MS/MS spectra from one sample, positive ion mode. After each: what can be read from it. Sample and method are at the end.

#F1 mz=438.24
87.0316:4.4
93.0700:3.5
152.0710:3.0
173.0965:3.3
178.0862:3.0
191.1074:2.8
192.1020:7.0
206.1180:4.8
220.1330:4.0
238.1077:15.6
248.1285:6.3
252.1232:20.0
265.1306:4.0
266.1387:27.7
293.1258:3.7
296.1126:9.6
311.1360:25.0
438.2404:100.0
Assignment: By mass alone: 152.0710 C8H10NO2+, 93.0700 C7H9+. No formula scored well. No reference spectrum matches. tR 3.8 min.

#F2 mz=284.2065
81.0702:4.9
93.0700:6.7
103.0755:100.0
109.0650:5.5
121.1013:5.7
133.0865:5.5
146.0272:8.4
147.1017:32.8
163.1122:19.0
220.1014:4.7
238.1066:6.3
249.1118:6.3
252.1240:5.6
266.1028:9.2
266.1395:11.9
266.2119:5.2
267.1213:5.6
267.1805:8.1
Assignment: By mass alone: 109.0650 C7H9O+. No formula scored well. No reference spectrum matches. tR 4.1 min.

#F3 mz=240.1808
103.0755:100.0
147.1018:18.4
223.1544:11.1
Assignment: No formula scored well. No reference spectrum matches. tR 3.7 min.

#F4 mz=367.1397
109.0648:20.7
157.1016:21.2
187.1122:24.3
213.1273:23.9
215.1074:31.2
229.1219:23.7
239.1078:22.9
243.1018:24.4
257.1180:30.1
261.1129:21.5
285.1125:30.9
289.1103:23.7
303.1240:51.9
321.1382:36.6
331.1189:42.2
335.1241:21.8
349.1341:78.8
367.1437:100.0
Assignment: By mass alone: 157.1016 C12H13+, 109.0648 C7H9O+. No formula scored well. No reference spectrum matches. tR 3.7 min.

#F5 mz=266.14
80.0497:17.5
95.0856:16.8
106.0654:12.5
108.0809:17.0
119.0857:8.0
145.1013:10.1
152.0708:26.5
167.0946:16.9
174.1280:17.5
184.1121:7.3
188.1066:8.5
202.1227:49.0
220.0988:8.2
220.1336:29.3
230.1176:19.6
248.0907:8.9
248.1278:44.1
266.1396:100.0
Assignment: By mass alone: 174.1280 C12H16N+, 152.0708 C8H10NO2+, 145.1013 C11H13+, 119.0857 C9H11+, 108.0809 C7H10N+, 106.0654 C7H8N+, 95.0856 C7H11+, 80.0497 C5H6N+. No formula scored well. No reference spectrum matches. tR 3.6 min.

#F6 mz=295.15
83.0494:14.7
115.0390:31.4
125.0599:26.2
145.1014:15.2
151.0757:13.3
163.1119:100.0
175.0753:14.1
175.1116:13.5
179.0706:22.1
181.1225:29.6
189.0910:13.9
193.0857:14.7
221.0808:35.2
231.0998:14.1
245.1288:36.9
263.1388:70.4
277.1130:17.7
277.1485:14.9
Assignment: By mass alone: 145.1014 C11H13+, 125.0599 C7H9O2+, 115.0390 C5H7O3+, 83.0494 C5H7O+. No formula scored well. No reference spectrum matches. tR 3.9 min.

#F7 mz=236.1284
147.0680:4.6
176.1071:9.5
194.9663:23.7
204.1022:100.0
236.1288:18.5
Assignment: No formula scored well. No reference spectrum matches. tR 3.9 min.

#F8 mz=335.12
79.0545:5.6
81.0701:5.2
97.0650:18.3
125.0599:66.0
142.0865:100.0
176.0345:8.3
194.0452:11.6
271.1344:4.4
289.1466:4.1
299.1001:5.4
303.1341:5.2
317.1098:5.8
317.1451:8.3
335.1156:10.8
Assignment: By mass alone: 142.0865 C7H12NO2+, 125.0599 C7H9O2+, 97.0650 C6H9O+, 81.0701 C6H9+, 79.0545 C6H7+. No formula scored well. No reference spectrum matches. tR 4.0 min.

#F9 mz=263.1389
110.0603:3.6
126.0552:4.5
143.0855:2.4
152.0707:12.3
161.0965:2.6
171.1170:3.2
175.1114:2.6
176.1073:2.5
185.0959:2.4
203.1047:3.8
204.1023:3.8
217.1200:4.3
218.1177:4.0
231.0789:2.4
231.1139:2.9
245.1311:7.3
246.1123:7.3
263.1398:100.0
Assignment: By mass alone: 171.1170 C13H15+, 143.0855 C11H11+, 126.0552 C6H8NO2+, 110.0603 C6H8NO+. No formula scored well. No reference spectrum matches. tR 4.1 min.

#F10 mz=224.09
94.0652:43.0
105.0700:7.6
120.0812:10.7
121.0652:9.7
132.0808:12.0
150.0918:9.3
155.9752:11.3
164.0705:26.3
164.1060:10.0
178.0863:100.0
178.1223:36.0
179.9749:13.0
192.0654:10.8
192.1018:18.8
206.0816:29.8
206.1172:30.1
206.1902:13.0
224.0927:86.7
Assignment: By mass alone: 132.0808 C9H10N+, 105.0700 C8H9+, 94.0652 C6H8N+. No formula scored well. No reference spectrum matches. tR 3.6 min.

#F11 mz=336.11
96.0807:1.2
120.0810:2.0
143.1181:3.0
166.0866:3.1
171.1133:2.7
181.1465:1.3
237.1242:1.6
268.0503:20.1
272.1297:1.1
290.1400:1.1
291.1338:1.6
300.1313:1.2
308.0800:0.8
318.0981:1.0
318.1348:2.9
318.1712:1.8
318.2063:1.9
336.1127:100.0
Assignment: By mass alone: 171.1133 C8H15N2O2+, 143.1181 C7H15N2O+, 120.0810 C8H10N+, 96.0807 C6H10N+. No formula scored well. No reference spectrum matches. tR 3.8 min.

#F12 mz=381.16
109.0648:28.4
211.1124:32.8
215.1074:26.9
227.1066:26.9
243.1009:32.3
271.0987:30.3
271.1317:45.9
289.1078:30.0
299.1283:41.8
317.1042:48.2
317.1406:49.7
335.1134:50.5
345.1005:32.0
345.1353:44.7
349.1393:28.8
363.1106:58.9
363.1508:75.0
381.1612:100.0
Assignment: Likely calcium adduct ion: CaC15H32NO5Cl+. tR 3.6 min.

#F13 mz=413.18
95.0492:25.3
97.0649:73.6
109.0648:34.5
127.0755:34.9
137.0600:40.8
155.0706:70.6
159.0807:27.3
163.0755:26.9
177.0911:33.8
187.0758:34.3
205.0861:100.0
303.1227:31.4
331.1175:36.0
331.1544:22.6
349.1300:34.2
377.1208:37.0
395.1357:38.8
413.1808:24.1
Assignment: By mass alone: 155.0706 C8H11O3+, 127.0755 C7H11O2+, 97.0649 C6H9O+, 95.0492 C6H7O+. No formula scored well. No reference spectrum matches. tR 3.7 min.

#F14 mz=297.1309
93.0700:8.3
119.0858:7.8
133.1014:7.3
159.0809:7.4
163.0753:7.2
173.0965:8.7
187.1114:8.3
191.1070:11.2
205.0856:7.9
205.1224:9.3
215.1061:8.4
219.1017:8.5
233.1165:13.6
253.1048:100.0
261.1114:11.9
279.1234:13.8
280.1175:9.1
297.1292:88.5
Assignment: By mass alone: 133.1014 C10H13+, 119.0858 C9H11+, 93.0700 C7H9+. No formula scored well. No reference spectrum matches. tR 4.1 min.

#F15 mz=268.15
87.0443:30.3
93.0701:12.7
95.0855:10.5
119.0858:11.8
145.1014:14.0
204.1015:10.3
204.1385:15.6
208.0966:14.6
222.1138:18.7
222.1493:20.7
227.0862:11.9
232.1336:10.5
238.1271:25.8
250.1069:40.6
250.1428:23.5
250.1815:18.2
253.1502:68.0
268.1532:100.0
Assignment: By mass alone: 145.1014 C11H13+, 119.0858 C9H11+, 95.0855 C7H11+, 93.0701 C7H9+, 87.0443 C4H7O2+. No formula scored well. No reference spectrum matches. tR 3.4 min.

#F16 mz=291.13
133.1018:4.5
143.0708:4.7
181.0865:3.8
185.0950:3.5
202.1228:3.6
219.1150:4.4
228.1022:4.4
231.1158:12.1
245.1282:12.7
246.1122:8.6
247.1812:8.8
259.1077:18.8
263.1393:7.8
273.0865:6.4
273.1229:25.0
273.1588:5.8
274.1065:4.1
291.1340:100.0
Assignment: No formula scored well. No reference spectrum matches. tR 3.4 min.

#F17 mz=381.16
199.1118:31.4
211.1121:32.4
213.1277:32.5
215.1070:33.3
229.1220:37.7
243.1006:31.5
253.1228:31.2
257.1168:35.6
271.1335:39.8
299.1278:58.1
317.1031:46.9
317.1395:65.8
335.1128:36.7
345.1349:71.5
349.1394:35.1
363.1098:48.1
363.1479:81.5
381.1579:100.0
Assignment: Likely calcium adduct ion: CaC13H31N3O5S+. tR 4.1 min.

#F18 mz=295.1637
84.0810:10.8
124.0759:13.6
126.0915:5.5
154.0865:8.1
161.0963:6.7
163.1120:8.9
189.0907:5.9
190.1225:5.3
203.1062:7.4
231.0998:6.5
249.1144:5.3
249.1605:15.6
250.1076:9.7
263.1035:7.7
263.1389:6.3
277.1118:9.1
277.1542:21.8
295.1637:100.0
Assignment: By mass alone: 163.1120 C11H15O+, 154.0865 C8H12NO2+, 126.0915 C7H12NO+, 124.0759 C7H10NO+, 84.0810 C5H10N+. No formula scored well. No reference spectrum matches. tR 3.8 min.

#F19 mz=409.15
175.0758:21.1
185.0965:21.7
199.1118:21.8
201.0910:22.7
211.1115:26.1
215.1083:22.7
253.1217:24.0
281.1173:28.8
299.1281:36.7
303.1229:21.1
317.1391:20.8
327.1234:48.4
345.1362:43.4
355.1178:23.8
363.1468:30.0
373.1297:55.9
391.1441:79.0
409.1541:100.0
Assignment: No formula scored well. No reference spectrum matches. tR 3.8 min.

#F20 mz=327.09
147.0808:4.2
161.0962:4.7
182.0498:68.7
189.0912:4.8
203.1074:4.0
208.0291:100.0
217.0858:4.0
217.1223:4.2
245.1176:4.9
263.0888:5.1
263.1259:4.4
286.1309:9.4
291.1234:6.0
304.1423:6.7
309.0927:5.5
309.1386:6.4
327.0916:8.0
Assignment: Likely calcium adduct ion: CaC17H19O4+. tR 3.7 min.

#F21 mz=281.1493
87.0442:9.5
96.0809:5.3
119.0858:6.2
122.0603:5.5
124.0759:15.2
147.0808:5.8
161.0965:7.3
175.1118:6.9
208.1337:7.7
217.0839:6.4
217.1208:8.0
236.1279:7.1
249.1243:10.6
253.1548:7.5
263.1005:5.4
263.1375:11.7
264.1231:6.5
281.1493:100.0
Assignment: By mass alone: 124.0759 C7H10NO+, 122.0603 C7H8NO+, 119.0858 C9H11+, 96.0809 C6H10N+, 87.0442 C4H7O2+. No formula scored well. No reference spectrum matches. tR 3.6 min.

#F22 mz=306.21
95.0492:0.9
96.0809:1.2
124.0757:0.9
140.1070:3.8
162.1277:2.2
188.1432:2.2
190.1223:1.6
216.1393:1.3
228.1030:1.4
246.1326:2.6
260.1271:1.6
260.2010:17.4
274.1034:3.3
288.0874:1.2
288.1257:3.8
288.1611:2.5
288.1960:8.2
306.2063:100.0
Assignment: By mass alone: 96.0809 C6H10N+, 95.0492 C6H7O+. No formula scored well. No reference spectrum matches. tR 3.8 min.

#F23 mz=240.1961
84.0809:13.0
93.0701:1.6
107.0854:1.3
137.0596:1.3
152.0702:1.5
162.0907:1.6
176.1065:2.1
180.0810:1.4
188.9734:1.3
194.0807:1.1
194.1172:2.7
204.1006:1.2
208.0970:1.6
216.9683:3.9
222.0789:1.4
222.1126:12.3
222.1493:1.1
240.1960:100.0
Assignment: By mass alone: 107.0854 C8H11+, 93.0701 C7H9+, 84.0809 C5H10N+. No formula scored well. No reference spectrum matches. tR 4.0 min.

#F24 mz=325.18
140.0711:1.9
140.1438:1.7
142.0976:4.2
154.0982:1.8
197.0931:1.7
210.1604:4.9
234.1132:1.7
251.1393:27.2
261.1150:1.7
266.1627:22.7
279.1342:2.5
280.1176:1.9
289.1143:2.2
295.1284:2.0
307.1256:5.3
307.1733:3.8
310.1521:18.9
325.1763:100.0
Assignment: By mass alone: 142.0976 C6H12N3O+, 140.1438 C9H18N+. No formula scored well. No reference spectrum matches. tR 3.4 min.

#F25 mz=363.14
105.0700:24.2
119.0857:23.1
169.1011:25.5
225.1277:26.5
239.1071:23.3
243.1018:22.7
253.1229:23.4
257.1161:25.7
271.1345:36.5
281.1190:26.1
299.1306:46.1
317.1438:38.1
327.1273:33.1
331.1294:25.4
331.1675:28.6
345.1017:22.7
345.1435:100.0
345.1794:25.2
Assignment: By mass alone: 169.1011 C13H13+, 119.0857 C9H11+, 105.0700 C8H9+. No formula scored well. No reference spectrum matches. tR 4.0 min.

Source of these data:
Source given for the study: Pseudonitzschia
Mass spectrometer: Q-Exactive
Preparation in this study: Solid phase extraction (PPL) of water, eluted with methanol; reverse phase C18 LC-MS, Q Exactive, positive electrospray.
Extract: unfiltered
Setting: coastal seawater site
Material: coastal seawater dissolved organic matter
Data set: Pseudonitzschia Metabolomes
Keywords: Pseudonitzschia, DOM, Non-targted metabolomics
